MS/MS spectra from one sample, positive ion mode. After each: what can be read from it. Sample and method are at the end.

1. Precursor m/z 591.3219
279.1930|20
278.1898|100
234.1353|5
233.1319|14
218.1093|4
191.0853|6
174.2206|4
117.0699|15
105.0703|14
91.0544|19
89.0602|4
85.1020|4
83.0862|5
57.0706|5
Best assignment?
Best ion formula, uncertain: C38H43N2O4+. (p = 0.71). It comes off at 4.1 min.
Peak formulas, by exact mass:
  278.1898 C20H24N+
  233.1319 C18H17+
  191.0853 C15H11+
  117.0699 C9H9+
  105.0703 C8H9+
  91.0544 C7H7+
  83.0862 C6H11+
  57.0706 C4H9+

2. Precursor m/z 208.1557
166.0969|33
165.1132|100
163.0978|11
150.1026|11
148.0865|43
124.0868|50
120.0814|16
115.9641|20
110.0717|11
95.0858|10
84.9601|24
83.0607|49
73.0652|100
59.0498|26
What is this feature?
Best ion formula, uncertain: C10H18N5+. This ion alone may not settle the call. (p = 0.89). It comes off at 4.1 min.
Peak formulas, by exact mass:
  165.1132 C8H13N4+ (C2H5N lost)
  163.0978 C8H11N4+ (C2H7N lost)
  150.1026 C8H12N3+ (C2H6N2 lost)
  148.0865 C8H10N3+ (C2H8N2 lost)
  124.0868 C6H10N3+ (C4H8N2 lost)
  120.0814 C8H10N+ (C2H8N4 lost)
  110.0717 C5H8N3+ (C5H10N2 lost)
  95.0858 C7H11+
  83.0607 C4H7N2+

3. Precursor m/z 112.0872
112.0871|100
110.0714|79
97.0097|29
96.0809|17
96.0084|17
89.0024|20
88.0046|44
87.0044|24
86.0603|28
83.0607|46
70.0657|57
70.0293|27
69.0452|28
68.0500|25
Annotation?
Likely formula C5H9N3 ([M+H]+, ion C5H10N3+). It comes off at 4.1 min.

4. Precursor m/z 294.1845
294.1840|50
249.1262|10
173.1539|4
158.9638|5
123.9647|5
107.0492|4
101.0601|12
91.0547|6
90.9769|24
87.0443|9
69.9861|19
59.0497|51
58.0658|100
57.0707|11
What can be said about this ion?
Best ion formula, uncertain: C20H24NO+. (p = 0.51). It comes off at 4.2 min.
Peak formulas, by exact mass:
  294.1840 C20H24NO+ (precursor)
  107.0492 C7H7O+
  91.0547 C7H7+
  59.0497 C3H7O+
  58.0658 C3H8N+
  57.0707 C4H9+

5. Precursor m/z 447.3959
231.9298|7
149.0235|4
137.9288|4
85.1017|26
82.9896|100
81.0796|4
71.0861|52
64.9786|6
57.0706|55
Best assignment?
Likely formula C26H55O3P ([M+H]+, ion C26H56O3P+). (p = 0.88). It comes off at 4.3 min.
Possible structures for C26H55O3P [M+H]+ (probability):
  ditridecyl hydrogen phosphite, CCCCCCCCCCCCCOP(O)OCCCCCCCCCCCCC, p=0.30
  bis(11-methyldodecyl) hydrogen phosphite, CC(C)CCCCCCCCCCOP(O)OCCCCCCCCCCC(C)C, p=0.07
  octyl bis(3,5,5-trimethylhexyl) phosphite, CCCCCCCCOP(OCCC(C)CC(C)(C)C)OCCC(C)CC(C)(C)C, p=0.04
  decyl dioctyl phosphite, CCCCCCCCCCOP(OCCCCCCCC)OCCCCCCCC, p=0.04
  CC(C)CCCCCCCOP(OCCCCCC(C)C)OCCCCCC(C)C (in silico), p=0.03
  something else, p=0.52
Peak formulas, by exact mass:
  85.1017 C6H13+
  82.9896 H4O3P+
  71.0861 C5H11+
  57.0706 C4H9+

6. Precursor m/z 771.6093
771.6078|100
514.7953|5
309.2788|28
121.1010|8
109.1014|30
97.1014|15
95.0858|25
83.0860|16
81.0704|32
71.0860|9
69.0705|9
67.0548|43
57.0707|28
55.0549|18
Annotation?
Best ion formula, uncertain: C46H84NaO7+. It comes off at 4.4 min.
Peak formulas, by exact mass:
  771.6078 C46H84NaO7+ (precursor)
  309.2788 C20H37O2+
  121.1010 C9H13+
  109.1014 C8H13+
  97.1014 C7H13+
  95.0858 C7H11+
  83.0860 C6H11+
  81.0704 C6H9+
  71.0860 C5H11+
  69.0705 C5H9+
  67.0548 C5H7+
  57.0707 C4H9+
  55.0549 C4H7+

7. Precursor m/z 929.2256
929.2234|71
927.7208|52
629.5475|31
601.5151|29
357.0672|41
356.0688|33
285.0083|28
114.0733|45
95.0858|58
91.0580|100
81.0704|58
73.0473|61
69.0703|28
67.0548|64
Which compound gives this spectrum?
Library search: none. No confident formula. Low-mass fragments fit 95.0858 C7H11+, 81.0704 C6H9+, 69.0703 C5H9+, 67.0548 C5H7+. It comes off at 4.4 min.

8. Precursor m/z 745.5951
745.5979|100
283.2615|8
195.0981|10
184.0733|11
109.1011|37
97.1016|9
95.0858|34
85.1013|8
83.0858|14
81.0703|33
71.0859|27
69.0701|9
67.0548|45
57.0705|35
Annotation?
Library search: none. No confident formula. Low-mass fragments fit 109.1011 C8H13+, 97.1016 C7H13+, 95.0858 C7H11+, 85.1013 C6H13+, 83.0858 C6H11+, 81.0703 C6H9+, 71.0859 C5H11+, 69.0701 C5H9+, 67.0548 C5H7+, 57.0705 C4H9+. It comes off at 4.5 min.

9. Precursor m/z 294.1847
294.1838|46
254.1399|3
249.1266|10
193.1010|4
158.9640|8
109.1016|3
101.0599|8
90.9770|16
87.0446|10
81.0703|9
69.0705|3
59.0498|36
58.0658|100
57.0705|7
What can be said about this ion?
Best ion formula, uncertain: C20H24NO+. (p = 0.51). It comes off at 4.6 min.
Peak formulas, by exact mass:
  294.1838 C20H24NO+ (precursor)
  249.1266 C18H17O+ (C2H7N lost)
  193.1010 C15H13+
  81.0703 C6H9+
  59.0498 C3H7O+
  58.0658 C3H8N+
  57.0705 C4H9+

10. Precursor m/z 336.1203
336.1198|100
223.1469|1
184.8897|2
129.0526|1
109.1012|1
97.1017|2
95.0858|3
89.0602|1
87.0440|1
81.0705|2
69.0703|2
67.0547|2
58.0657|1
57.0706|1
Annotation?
Likely Coumarin 314, CCOC(=O)c1cc2cc3c4c(c2oc1=O)CCCN4CCC3 (C18H19NO4, [M+Na]+). Class: Coumarins and derivatives. This ion alone may not settle the call. (p = 0.79). It comes off at 4.8 min.
Peak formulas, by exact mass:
  336.1198 C18H19NNaO4+ (precursor)
  129.0526 C4H10NaO3+
  109.1012 C8H13+
  97.1017 C7H13+
  95.0858 C7H11+
  87.0440 C4H7O2+
  81.0705 C6H9+
  69.0703 C5H9+
  67.0547 C5H7+
  58.0657 C3H8N+
  57.0706 C4H9+

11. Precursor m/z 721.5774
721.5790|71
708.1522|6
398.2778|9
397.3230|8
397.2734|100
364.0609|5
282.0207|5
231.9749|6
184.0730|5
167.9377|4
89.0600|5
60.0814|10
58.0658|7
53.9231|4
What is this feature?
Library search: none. No confident formula. Low-mass fragments fit 89.0600 C4H9O2+, 60.0814 C3H10N+, 58.0658 C3H8N+. It comes off at 4.9 min.

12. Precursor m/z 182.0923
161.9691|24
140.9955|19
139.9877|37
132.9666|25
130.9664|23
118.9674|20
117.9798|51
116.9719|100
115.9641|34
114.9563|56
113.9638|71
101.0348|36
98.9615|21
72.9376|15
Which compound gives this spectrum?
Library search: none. No confident formula. Low-mass fragments fit 101.0348 C3H5N2O2+. It comes off at 5.0 min.

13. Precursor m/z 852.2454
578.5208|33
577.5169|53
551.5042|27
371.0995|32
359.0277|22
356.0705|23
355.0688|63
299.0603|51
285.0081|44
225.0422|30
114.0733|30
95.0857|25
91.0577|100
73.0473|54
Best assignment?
Reads as siloxane background ion. This scan alone may not settle the call. (p = 0.91). It comes off at 5.0 min.

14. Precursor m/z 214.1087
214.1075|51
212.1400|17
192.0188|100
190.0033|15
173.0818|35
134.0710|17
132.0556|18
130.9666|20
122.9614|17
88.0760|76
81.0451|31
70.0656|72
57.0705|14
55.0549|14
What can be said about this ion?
Best ion formula, uncertain: C11H12N5+. The call may need more than this one scan. It comes off at 5.1 min.

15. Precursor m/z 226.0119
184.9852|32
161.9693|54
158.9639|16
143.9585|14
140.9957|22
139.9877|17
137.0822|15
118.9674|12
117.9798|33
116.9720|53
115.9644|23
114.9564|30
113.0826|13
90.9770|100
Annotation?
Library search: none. No confident formula. It comes off at 5.1 min.

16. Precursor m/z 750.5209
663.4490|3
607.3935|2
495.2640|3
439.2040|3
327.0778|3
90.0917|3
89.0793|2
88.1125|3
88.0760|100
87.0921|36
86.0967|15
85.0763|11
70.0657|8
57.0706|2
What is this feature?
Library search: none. No confident formula. Low-mass fragments fit 88.0760 C4H10NO+, 87.0921 C4H11N2+, 86.0967 C5H12N+, 85.0763 C4H9N2+, 70.0657 C4H8N+. It comes off at 5.2 min.

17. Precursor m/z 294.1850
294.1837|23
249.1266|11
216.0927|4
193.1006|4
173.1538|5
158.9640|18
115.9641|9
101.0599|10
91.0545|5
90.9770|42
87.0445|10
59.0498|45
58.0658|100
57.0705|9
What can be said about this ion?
Best ion formula, uncertain: C20H24NO+. (p = 0.51). It comes off at 5.3 min.
Peak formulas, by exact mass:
  294.1837 C20H24NO+ (precursor)
  249.1266 C18H17O+ (C2H7N lost)
  91.0545 C7H7+
  59.0498 C3H7O+
  58.0658 C3H8N+
  57.0705 C4H9+

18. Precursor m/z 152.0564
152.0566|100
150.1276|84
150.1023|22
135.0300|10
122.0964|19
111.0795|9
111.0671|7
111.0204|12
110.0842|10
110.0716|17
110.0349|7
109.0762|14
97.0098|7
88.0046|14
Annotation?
Best ion formula, uncertain: C5H6N5O+. It comes off at 5.5 min.

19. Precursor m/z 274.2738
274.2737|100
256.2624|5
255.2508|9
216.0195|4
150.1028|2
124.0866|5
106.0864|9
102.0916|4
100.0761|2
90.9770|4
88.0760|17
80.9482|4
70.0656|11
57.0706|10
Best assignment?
Tentatively Lauryldiethanolamine, CCCCCCCCCCCCN(CCO)CCO or a related isomer (C16H35NO2, [M+H]+). (p = 0.58). It comes off at 5.6 min.
Possible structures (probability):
  Lauryldiethanolamine, CCCCCCCCCCCCN(CCO)CCO as [M+H]+, p=0.58
  Palmitic acid, CCCCCCCCCCCCCCCC(=O)O as [M+NH4]+, p=0.28
  Methyl pentadecanoate, CCCCCCCCCCCCCCC(=O)OC as [M+NH4]+, p=0.04
  something else, p=0.10
Peak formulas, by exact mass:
  274.2737 C16H36NO2+ (precursor)
  256.2624 C16H34NO+ (H2O lost)
  106.0864 C4H12NO2+
  102.0916 C5H12NO+
  100.0761 C5H10NO+
  88.0760 C4H10NO+
  70.0656 C4H8N+
  57.0706 C4H9+

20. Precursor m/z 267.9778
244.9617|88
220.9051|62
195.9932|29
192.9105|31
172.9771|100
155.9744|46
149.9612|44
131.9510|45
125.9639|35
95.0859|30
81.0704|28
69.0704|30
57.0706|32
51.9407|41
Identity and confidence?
Reads as inorganic or metal-containing ion. (p = 0.65). It comes off at 5.6 min.

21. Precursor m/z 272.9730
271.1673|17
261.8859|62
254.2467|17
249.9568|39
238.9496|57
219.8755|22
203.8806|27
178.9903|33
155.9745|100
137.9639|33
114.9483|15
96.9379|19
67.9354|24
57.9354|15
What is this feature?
Reads as inorganic or metal-containing ion. (p = 0.65). It comes off at 5.7 min.

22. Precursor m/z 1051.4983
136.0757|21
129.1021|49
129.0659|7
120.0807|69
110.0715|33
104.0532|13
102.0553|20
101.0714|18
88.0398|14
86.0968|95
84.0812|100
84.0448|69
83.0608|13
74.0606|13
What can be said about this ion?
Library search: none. No confident formula. Low-mass fragments fit 136.0757 C8H10NO+, 129.1021 C6H13N2O+, 129.0659 C5H9N2O2+, 120.0807 C8H10N+, 110.0715 C5H8N3+, 102.0553 C4H8NO2+, 101.0714 C4H9N2O+, 88.0398 C3H6NO2+, 86.0968 C5H12N+, 84.0812 C5H10N+, 84.0448 C4H6NO+, 83.0608 C4H7N2+, 74.0606 C3H8NO+. Possible markers: 136.0757 (tyrosine immonium), 120.0807 (phenylalanine immonium), 110.0715 (histidine immonium). It comes off at 5.9 min.

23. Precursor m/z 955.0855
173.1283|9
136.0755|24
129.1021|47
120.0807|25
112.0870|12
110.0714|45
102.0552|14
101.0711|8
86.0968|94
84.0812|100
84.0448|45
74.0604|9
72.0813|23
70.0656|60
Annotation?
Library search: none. No confident formula. Low-mass fragments fit 173.1283 C8H17N2O2+, 136.0755 C8H10NO+, 129.1021 C6H13N2O+, 120.0807 C8H10N+, 112.0870 C5H10N3+, 110.0714 C5H8N3+, 102.0552 C4H8NO2+, 101.0711 C4H9N2O+, 86.0968 C5H12N+, 84.0812 C5H10N+, 84.0448 C4H6NO+, 74.0604 C3H8NO+, 72.0813 C4H10N+, 70.0656 C4H8N+. Possible markers: 136.0755 (tyrosine immonium), 120.0807 (phenylalanine immonium), 110.0714 (histidine immonium). It comes off at 5.9 min.

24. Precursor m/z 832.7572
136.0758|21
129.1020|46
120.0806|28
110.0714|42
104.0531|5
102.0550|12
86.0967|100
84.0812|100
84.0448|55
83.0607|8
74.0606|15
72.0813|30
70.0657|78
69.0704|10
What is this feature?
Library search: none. No confident formula. Low-mass fragments fit 136.0758 C8H10NO+, 129.1020 C6H13N2O+, 120.0806 C8H10N+, 110.0714 C5H8N3+, 102.0550 C4H8NO2+, 86.0967 C5H12N+, 84.0812 C5H10N+, 84.0448 C4H6NO+, 83.0607 C4H7N2+, 74.0606 C3H8NO+, 72.0813 C4H10N+, 70.0657 C4H8N+, 69.0704 C5H9+. Possible markers: 136.0758 (tyrosine immonium), 120.0806 (phenylalanine immonium), 110.0714 (histidine immonium). It comes off at 6.0 min.

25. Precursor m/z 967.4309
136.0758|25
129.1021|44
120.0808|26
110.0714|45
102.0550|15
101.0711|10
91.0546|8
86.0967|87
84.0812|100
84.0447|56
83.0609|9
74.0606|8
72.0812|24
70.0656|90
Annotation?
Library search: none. No confident formula. Low-mass fragments fit 136.0758 C8H10NO+, 129.1021 C6H13N2O+, 120.0808 C8H10N+, 110.0714 C5H8N3+, 102.0550 C4H8NO2+, 101.0711 C4H9N2O+, 91.0546 C7H7+, 86.0967 C5H12N+, 84.0812 C5H10N+, 84.0447 C4H6NO+, 83.0609 C4H7N2+, 74.0606 C3H8NO+, 72.0812 C4H10N+, 70.0656 C4H8N+. Possible markers: 136.0758 (tyrosine immonium), 120.0808 (phenylalanine immonium), 110.0714 (histidine immonium). It comes off at 6.0 min.

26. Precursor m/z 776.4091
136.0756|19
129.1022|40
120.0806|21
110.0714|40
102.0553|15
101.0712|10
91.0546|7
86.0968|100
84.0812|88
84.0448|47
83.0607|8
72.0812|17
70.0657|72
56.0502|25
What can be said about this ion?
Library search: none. No confident formula. Low-mass fragments fit 136.0756 C8H10NO+, 129.1022 C6H13N2O+, 120.0806 C8H10N+, 110.0714 C5H8N3+, 102.0553 C4H8NO2+, 101.0712 C4H9N2O+, 91.0546 C7H7+, 86.0968 C5H12N+, 84.0812 C5H10N+, 84.0448 C4H6NO+, 83.0607 C4H7N2+, 72.0812 C4H10N+, 70.0657 C4H8N+. Possible markers: 136.0756 (tyrosine immonium), 120.0806 (phenylalanine immonium), 110.0714 (histidine immonium). It comes off at 6.0 min.

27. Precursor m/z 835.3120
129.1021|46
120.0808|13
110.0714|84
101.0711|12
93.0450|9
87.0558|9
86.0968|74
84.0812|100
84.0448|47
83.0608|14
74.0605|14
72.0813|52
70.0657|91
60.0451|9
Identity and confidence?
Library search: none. No confident formula. Low-mass fragments fit 129.1021 C6H13N2O+, 120.0808 C8H10N+, 110.0714 C5H8N3+, 101.0711 C4H9N2O+, 93.0450 C5H5N2+, 87.0558 C3H7N2O+, 86.0968 C5H12N+, 84.0812 C5H10N+, 84.0448 C4H6NO+, 83.0608 C4H7N2+, 74.0605 C3H8NO+, 72.0813 C4H10N+, 70.0657 C4H8N+, 60.0451 C2H6NO+. Possible markers: 110.0714 (histidine immonium), 86.0968 (leucine or isoleucine immonium), 84.0812 (lysine or pipecolate immonium). It comes off at 6.1 min.

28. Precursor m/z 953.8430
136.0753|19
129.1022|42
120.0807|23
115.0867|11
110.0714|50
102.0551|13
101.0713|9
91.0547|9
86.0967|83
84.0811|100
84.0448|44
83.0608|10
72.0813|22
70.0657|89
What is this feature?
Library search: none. No confident formula. Low-mass fragments fit 129.1022 C6H13N2O+, 120.0807 C8H10N+, 115.0867 C5H11N2O+, 110.0714 C5H8N3+, 102.0551 C4H8NO2+, 101.0713 C4H9N2O+, 91.0547 C7H7+, 86.0967 C5H12N+, 84.0811 C5H10N+, 84.0448 C4H6NO+, 83.0608 C4H7N2+, 72.0813 C4H10N+, 70.0657 C4H8N+. Possible markers: 120.0807 (phenylalanine immonium), 110.0714 (histidine immonium), 86.0967 (leucine or isoleucine immonium). It comes off at 6.1 min.

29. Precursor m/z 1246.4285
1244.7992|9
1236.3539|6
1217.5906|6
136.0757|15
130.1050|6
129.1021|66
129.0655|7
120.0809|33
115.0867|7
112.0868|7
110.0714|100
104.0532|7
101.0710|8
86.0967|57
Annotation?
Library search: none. No confident formula. Low-mass fragments fit 136.0757 C8H10NO+, 129.1021 C6H13N2O+, 129.0655 C5H9N2O2+, 120.0809 C8H10N+, 115.0867 C5H11N2O+, 112.0868 C5H10N3+, 110.0714 C5H8N3+, 101.0710 C4H9N2O+, 86.0967 C5H12N+. Possible markers: 120.0809 (phenylalanine immonium), 110.0714 (histidine immonium), 86.0967 (leucine or isoleucine immonium). It comes off at 6.1 min.

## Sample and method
Acquired on: Q Exactive Plus
Run type: pooled QC
Method: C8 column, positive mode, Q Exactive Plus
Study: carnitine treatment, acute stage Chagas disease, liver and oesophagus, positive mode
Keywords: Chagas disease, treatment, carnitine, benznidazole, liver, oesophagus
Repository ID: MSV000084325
